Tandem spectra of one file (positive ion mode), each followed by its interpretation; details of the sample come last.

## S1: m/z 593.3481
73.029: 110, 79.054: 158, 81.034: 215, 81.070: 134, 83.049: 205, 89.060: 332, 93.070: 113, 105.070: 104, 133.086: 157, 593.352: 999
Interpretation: C27H54NaO12+; most likely C27H54O12 as [M+Na]+. No structure assigned. This ion alone may not settle the call. RT 4.9 min.
Peaks: 593.352: C27H54NaO12+ (precursor) | 105.070: C8H9+ | 93.070: C7H9+ | 89.060: C4H9O2+ | 83.049: C5H7O+ | 81.070: C6H9+ | 81.034: C5H5O+ | 79.054: C6H7+ | 73.029: C3H5O2+

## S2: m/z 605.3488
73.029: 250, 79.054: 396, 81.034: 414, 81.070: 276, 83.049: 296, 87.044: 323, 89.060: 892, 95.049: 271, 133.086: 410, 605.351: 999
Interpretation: Ion formula probably C28H54NaO12+. This ion alone may not settle the call. RT 4.9 min.
Peaks: 605.351: C28H54NaO12+ (precursor) | 95.049: C6H7O+ | 89.060: C4H9O2+ | 87.044: C4H7O2+ | 83.049: C5H7O+ | 81.070: C6H9+ | 81.034: C5H5O+ | 79.054: C6H7+ | 73.029: C3H5O2+

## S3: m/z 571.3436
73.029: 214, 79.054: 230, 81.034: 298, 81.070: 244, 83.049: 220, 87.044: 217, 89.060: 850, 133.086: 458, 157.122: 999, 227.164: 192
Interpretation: Small ions: 157.122 C9H17O2+, 89.060 C4H9O2+, 87.044 C4H7O2+, 83.049 C5H7O+, 81.070 C6H9+, 81.034 C5H5O+, 79.054 C6H7+, 73.029 C3H5O2+. Often a marker: 89.060 (polyethylene glycol unit); isomers are possible. Ranked ion formulas (unconfirmed): C25H51N2O12+ (100% of fragment height). RT 4.9 min.

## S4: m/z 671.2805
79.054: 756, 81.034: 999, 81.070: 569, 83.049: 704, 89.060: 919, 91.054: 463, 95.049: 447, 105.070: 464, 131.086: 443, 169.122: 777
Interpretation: Small ions: 169.122 C10H17O2+, 131.086 C10H11+, 105.070 C8H9+, 95.049 C6H7O+, 91.054 C7H7+, 89.060 C4H9O2+, 83.049 C5H7O+, 81.070 C6H9+, 81.034 C5H5O+, 79.054 C6H7+. Often a marker: 91.054 (benzyl or tropylium), 89.060 (polyethylene glycol unit); isomers are possible. Ranked ion formulas (unconfirmed): C34H43N2O12+ (100% of fragment height). RT 5.0 min.

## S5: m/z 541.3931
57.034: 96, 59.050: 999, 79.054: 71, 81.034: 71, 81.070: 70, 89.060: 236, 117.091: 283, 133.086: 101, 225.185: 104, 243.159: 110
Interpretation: [M+H]+ of C27H56O10; probably PPG (9), CC(O)COC(C)COC(C)COC(C)COC(C)COC(C)COC(C)COC(C)COC(C)CO or a near isomer. RT 4.9 min.
Candidates for C27H56O10 [M+H]+, with the chance of each: PPG (9), CC(O)COC(C)COC(C)COC(C)COC(C)COC(C)COC(C)COC(C)COC(C)CO 0.42 | none of these 0.58
Peaks: 243.159: C13H23O4+ | 225.185: C14H25O2+ | 117.091: C6H13O2+ | 89.060: C4H9O2+ | 81.070: C6H9+ | 81.034: C5H5O+ | 79.054: C6H7+ | 59.050: C3H7O+ | 57.034: C3H5O+

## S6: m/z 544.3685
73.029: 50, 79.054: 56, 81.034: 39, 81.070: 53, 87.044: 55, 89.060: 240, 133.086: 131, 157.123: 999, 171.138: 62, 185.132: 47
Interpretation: [M+NH4]+ of C25H50O11; a weak lead is CCCCCCC(=O)OCCOCCOCCOCCOCCOCCOCCOCCOCCO or something close to it. RT 4.9 min.
Candidates for C25H50O11 [M+NH4]+, with the chance of each: CCCCCCC(=O)OCCOCCOCCOCCOCCOCCOCCOCCOCCO 0.40 | none of these 0.60
Peaks: 185.132: C14H17+ | 171.138: C10H19O2+ | 157.123: C9H17O2+ | 89.060: C4H9O2+ | 87.044: C4H7O2+ | 81.070: C6H9+ | 79.054: C6H7+ | 73.029: C3H5O2+

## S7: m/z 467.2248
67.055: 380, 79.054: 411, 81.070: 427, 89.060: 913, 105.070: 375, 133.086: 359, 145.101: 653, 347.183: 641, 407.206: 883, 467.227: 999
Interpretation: C22H36NaO9+; most likely C22H36O9 as [M+Na]+. No structure assigned. RT 4.9 min.
Peaks: 467.227: C22H36NaO9+ (precursor) | 407.206: C20H32NaO7+ (C2H4O2 lost) | 347.183: C18H28NaO5+ (C4H8O4 lost) | 145.101: C11H13+ | 105.070: C8H9+ | 89.060: C4H9O2+ | 81.070: C6H9+ | 79.054: C6H7+ | 67.055: C5H7+

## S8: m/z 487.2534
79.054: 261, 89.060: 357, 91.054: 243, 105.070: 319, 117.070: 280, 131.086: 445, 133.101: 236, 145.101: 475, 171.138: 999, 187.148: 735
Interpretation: Ion formula probably C24H39O10+. This ion alone may not settle the call. RT 5.0 min.
Peaks: 187.148: C14H19+ | 171.138: C10H19O2+ | 145.101: C11H13+ | 131.086: C10H11+ | 117.070: C9H9+ | 105.070: C8H9+ | 91.054: C7H7+ | 89.060: C4H9O2+ | 79.054: C6H7+

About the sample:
Organism: Homo sapiens
MS platform: Q Exactive
Material: feces
Swab type: S1
Extract: 50% methanol
Method: C18 RP-UHPLC Q Exactive positive
Study: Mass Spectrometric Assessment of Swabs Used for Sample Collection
